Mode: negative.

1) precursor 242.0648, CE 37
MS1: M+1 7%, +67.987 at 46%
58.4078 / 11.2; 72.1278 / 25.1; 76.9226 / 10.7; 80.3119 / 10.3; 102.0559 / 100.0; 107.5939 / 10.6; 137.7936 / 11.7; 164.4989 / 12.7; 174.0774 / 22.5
Ion C8H13NNaO6-, likely [M-H+HCOONa]- of C7H13NO4; structure open. This ion alone may not settle the call. Confidence 0.92. RT = 2176 s.
Annotated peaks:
  174.0774 = C7H12NO4- loss of CHNaO2
  102.0559 = C4H8NO2-

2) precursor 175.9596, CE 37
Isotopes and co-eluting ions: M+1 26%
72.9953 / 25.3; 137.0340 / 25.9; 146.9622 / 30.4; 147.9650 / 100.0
Likely inorganic or metal-containing ion. Confidence 0.65. RT = 2191 s

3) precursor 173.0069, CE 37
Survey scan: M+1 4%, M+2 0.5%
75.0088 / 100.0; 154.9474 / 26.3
[M+CH3COO]- of C2HF3O2; best candidate, uncertain: Trifluoroacetic acid, O=C(O)C(F)(F)F. This ion alone may not settle the call. Confidence 0.65. RT = 2198 s.
Annotated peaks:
  75.0088 = C2H3O3- loss of C2HF3O

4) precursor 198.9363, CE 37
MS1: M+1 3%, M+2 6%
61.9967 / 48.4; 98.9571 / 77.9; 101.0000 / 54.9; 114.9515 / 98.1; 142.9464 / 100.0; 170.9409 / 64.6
Likely inorganic or metal-containing ion. Confidence 0.80. RT = 2203 s

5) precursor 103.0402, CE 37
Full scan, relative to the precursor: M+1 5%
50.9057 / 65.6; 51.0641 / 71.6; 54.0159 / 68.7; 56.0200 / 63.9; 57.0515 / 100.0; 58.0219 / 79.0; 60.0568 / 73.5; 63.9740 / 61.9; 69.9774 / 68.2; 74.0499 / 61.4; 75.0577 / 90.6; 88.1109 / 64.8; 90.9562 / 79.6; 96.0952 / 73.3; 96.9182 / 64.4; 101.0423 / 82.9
The ion is C4H7O3-. Some main peaks are unassigned, so the spectrum may be mixed. RT = 2221 s

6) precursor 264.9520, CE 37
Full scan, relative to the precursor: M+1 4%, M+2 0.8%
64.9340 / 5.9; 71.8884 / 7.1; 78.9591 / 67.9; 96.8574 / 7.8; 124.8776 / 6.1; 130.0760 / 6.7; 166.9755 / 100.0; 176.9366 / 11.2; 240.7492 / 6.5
Tentatively 2,3-Bisphosphoglyceric acid, O=C(O)C(COP(=O)(O)O)OP(=O)(O)O or a related isomer (C3H8O10P2, [M-H]-). Confidence 0.59. RT = 2222 s.
Possible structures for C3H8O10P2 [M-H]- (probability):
  2,3-Bisphosphoglyceric acid, O=C(O)C(COP(=O)(O)O)OP(=O)(O)O 39%
  O=C(O)C(CO)OP(=O)(O)OP(=O)(O)O 3%
  other 58%
Annotated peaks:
  176.9366 = H3O7P2- loss of C3H4O3
  166.9755 = C3H4O6P- loss of H3PO4
  78.9591 = O3P-

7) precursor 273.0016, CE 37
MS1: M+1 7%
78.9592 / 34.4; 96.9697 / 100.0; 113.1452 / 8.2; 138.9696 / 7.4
Ion C6H10O10P-, likely [M-H]- of C6H11O10P; structure open. Confidence 0.88. RT = 2229 s.
Possible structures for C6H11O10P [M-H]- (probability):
  glucuronic acid 1-phosphate, O=C(O)C1OC(OP(=O)(O)O)C(O)C(O)C1O 37%
  3-dehydro-gulonic acid 6-phosphate, O=C(O)C(O)C(=O)C(O)C(O)COP(=O)(O)O 7%
  4,5,6-trihydroxy-2-oxo-3-phosphonooxyhexanoic acid, O=C(O)C(=O)C(OP(=O)(O)O)C(O)C(O)CO 6%
  other 50%
Annotated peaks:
  96.9697 = H2O4P-
  78.9592 = O3P-

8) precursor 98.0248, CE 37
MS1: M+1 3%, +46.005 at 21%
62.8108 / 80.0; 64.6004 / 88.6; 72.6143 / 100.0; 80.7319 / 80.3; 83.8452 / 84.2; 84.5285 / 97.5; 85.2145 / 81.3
Tentative composition C4H4NO2-. This ion alone may not settle the call. Some main peaks are unassigned, so the spectrum may be mixed. RT = 2236 s

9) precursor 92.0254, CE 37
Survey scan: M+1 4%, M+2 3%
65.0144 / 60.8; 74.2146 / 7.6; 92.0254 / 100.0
Tentative composition C4H2N3-. May be an in-source fragment. Confidence 0.73. RT = 2237 s.
Annotated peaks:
  92.0254 = C4H2N3- (precursor)
  65.0144 = C3HN2- loss of HCN

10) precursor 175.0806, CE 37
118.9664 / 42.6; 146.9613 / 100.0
Likely inorganic or metal-containing ion. Confidence 0.80. The spectrum may be mixed. RT = 2240 s

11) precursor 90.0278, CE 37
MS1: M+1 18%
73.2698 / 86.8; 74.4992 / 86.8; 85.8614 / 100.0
Tentative composition C3H5O3-. What was isolated is the M+1 isotope of that ion. RT = 2243 s

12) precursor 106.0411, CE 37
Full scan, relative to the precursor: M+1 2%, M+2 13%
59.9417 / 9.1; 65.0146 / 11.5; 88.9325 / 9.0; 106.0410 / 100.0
Tentative composition C5H4N3-. RT = 2250 s

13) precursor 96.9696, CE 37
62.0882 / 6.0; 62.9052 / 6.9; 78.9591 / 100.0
Tentative composition CH2ClO3-. Confidence 0.62. RT = 2253 s.
Possible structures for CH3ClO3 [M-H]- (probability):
  chloromethanetriol, OC(O)(O)Cl 27%
  other 73%
Annotated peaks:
  78.9591 = CClO2- loss of H2O

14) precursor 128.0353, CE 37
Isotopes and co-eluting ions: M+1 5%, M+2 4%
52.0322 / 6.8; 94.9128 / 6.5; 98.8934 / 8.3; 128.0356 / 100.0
Tentative composition C5H6NO3-. RT = 2259 s

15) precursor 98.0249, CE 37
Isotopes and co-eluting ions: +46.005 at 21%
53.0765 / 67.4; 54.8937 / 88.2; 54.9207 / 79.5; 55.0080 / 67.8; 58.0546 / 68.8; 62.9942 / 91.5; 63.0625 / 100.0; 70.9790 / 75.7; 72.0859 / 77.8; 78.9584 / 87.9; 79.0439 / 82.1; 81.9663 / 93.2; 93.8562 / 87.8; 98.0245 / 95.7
Tentative composition C4H4NO2-. Some main peaks are unassigned, so the spectrum may be mixed. RT = 2261 s

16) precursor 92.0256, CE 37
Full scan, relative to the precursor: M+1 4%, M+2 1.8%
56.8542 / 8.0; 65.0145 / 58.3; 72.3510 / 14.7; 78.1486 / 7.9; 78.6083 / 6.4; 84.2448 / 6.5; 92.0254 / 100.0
Tentative composition C4H2N3-. May be an in-source fragment. Confidence 0.74. RT = 2262 s.
Annotated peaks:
  92.0254 = C4H2N3- (precursor)
  65.0145 = C3HN2- loss of HCN

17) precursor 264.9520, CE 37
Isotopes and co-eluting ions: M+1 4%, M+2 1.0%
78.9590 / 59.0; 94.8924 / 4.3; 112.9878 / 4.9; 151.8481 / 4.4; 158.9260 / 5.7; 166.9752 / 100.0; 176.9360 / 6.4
Tentatively 2,3-Bisphosphoglyceric acid, O=C(O)C(COP(=O)(O)O)OP(=O)(O)O or a related isomer (C3H8O10P2, [M-H]-). Likely class: Organooxygen compounds. Confidence 0.60. RT = 2271 s.
Possible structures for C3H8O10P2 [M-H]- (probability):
  2,3-Bisphosphoglyceric acid, O=C(O)C(COP(=O)(O)O)OP(=O)(O)O 40%
  O=C(O)C(CO)OP(=O)(O)OP(=O)(O)O 3%
  other 57%
Annotated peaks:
  176.9360 = H3O7P2- loss of C3H4O3
  166.9752 = C3H4O6P- loss of H3PO4
  158.9260 = HO6P2-
  78.9590 = O3P-

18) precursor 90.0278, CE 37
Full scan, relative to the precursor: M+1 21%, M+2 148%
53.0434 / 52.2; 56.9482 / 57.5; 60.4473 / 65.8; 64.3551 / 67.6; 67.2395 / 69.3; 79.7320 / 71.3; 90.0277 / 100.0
Tentative composition C3H5O3-. What was isolated is the M+1 isotope of that ion. RT = 2294 s

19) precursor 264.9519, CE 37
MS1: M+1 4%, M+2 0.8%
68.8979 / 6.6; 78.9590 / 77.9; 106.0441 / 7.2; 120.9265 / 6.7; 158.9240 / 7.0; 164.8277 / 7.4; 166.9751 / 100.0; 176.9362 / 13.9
Tentatively 2,3-Bisphosphoglyceric acid, O=C(O)C(COP(=O)(O)O)OP(=O)(O)O or a related isomer (C3H8O10P2, [M-H]-). Confidence 0.60. RT = 2296 s.
Possible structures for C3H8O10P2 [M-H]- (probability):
  2,3-Bisphosphoglyceric acid, O=C(O)C(COP(=O)(O)O)OP(=O)(O)O 40%
  O=C(O)C(CO)OP(=O)(O)OP(=O)(O)O 3%
  other 57%
Annotated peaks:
  176.9362 = H3O7P2- loss of C3H4O3
  166.9751 = C3H4O6P- loss of H3PO4
  78.9590 = O3P-

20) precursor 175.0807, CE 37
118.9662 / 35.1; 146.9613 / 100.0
The ion is C7H12NO4-. What was isolated is the M+1 isotope of that ion. The spectrum may be mixed. RT = 2312 s

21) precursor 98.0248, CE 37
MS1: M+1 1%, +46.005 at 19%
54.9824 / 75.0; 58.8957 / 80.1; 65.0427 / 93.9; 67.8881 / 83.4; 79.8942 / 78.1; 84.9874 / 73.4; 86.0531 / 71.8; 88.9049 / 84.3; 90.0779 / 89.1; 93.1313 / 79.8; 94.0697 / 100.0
Tentative composition C4H4NO2-. Some main peaks are unassigned, so the spectrum may be mixed. RT = 2313 s

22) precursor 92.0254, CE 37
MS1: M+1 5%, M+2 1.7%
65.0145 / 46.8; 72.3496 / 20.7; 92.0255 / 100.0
Tentative composition C4H2N3-. May be an in-source fragment. Confidence 0.80. RT = 2314 s.
Annotated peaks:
  92.0255 = C4H2N3- (precursor)
  65.0145 = C3HN2- loss of HCN

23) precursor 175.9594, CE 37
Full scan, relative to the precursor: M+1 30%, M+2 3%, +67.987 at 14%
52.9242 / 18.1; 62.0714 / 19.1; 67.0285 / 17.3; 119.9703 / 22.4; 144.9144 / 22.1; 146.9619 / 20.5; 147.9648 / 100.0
Likely inorganic or metal-containing ion. Confidence 0.65. RT = 2319 s

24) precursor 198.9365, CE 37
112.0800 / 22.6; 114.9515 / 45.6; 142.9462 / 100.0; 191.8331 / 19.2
Likely inorganic or metal-containing ion. Confidence 0.65. RT = 2332 s

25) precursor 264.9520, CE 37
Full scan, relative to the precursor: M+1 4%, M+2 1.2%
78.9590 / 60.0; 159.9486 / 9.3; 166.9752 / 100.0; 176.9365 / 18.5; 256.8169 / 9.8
Tentatively 2,3-Bisphosphoglyceric acid, O=C(O)C(COP(=O)(O)O)OP(=O)(O)O or a related isomer (C3H8O10P2, [M-H]-). Likely class: Organooxygen compounds. Confidence 0.60. RT = 2346 s.
Possible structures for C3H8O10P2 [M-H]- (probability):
  2,3-Bisphosphoglyceric acid, O=C(O)C(COP(=O)(O)O)OP(=O)(O)O 40%
  O=C(O)C(CO)OP(=O)(O)OP(=O)(O)O 3%
  other 57%
Annotated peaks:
  176.9365 = H3O7P2- loss of C3H4O3
  166.9752 = C3H4O6P- loss of H3PO4
  78.9590 = O3P-

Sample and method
Sample origin: Mus musculus
Instrument: Thermo Q Exactive Plus Orbitrap
Preparation in this study: Hepatocytes extracted on dry ice with 80:20 methanol:water, dried, reconstituted in acetonitrile:methanol:water; mixed mode HILICpak VT50 2D column, Q Exactive Plus, negative ESI, full MS 65-975 m/z.
Sample: time: 60 min after glutamine; treatment: 5 mM glutamine resupply after glutamine-free medium; material: primary hepatocytes; genotype: GLS2 knockout; chromatography: Other; HILICpak VT50 2D column (150 mm x 2.0 mm, 5 µm particle size, Shodex, Japan)
Title: GLS2KO vs WT mouse hepatocytes
Repository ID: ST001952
